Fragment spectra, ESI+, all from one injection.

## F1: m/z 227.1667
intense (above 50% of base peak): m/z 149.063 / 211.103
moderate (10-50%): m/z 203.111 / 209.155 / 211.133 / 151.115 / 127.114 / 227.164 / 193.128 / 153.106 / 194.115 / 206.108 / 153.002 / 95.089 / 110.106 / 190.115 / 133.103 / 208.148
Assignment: Losses from the precursor: H2O to 209.155. Small ions: 151.115 C10H15O+, 127.114 C8H15O+. Retention 4.5 min.

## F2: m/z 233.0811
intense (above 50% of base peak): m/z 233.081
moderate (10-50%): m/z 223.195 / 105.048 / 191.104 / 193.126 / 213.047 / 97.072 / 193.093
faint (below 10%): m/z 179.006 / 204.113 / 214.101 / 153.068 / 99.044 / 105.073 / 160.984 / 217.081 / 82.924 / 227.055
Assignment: No annotation. Retention 4.3 min.

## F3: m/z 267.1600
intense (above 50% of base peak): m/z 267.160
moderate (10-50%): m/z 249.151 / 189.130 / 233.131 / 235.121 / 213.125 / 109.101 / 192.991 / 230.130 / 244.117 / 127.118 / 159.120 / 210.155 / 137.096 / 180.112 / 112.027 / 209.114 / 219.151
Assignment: Tentative composition C15H23O4+. Some main peaks are unassigned, so the spectrum may be mixed. Retention 4.4 min.

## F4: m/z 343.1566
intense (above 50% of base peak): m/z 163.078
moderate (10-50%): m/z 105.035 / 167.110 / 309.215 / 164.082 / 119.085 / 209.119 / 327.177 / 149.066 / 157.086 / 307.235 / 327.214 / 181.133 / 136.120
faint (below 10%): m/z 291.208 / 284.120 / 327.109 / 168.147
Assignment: [M+H]+ of C20H22O5; probably Di(propylene glycol) dibenzoate, CC(COCC(C)OC(=O)c1ccccc1)OC(=O)c1ccccc1 or a near isomer. Class: Benzene and substituted derivatives. Confidence 0.74. Retention 4.3 min.
Ranked candidates for C20H22O5 [M+H]+: Di(propylene glycol) dibenzoate, CC(COCC(C)OC(=O)c1ccccc1)OC(=O)c1ccccc1: 0.43; 2-(2-benzoyloxypropoxy)propyl benzoate, CC(COC(=O)c1ccccc1)OCC(C)OC(=O)c1ccccc1: 0.22; other: 0.35
Assigned peaks: 209.119 C12H17O3+; 163.078 C10H11O2+; 157.086 C8H13O3+; 105.035 C7H5O+

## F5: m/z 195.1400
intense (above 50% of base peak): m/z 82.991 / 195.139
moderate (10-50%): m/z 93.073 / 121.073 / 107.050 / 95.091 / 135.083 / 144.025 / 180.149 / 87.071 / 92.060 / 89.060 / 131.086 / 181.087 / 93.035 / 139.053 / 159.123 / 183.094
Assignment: Tentative composition C12H19O2+. Some main peaks are unassigned, so the spectrum may be mixed. Retention 4.4 min.

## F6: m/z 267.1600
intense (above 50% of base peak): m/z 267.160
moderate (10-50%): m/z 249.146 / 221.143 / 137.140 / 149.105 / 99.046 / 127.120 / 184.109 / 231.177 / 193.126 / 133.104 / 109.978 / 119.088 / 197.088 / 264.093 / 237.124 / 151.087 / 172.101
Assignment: Tentative composition C15H23O4+. This scan alone may not settle the call. Some main peaks are unassigned, so the spectrum may be mixed. Retention 4.3 min.

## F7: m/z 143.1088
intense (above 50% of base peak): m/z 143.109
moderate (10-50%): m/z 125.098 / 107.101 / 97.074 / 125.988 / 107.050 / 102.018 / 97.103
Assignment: Tentative composition C8H15O2+. Retention 4.5 min.

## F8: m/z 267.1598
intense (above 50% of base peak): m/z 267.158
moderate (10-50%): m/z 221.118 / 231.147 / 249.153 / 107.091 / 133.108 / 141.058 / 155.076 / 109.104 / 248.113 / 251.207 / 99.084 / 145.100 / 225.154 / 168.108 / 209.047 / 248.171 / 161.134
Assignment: Ion formula C15H23O4+; adduct and structure open. Some main peaks are unassigned, so the spectrum may be mixed. Retention 4.5 min.

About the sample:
Organism or sample type: Homo sapiens
Instrument: maXis
Preparation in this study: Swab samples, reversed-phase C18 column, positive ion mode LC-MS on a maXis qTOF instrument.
Run details: material: swab, mouth; method: C18 column, positive mode, maXis
Study: Surferbiome Morocco
Keywords: surferbiome, americangut
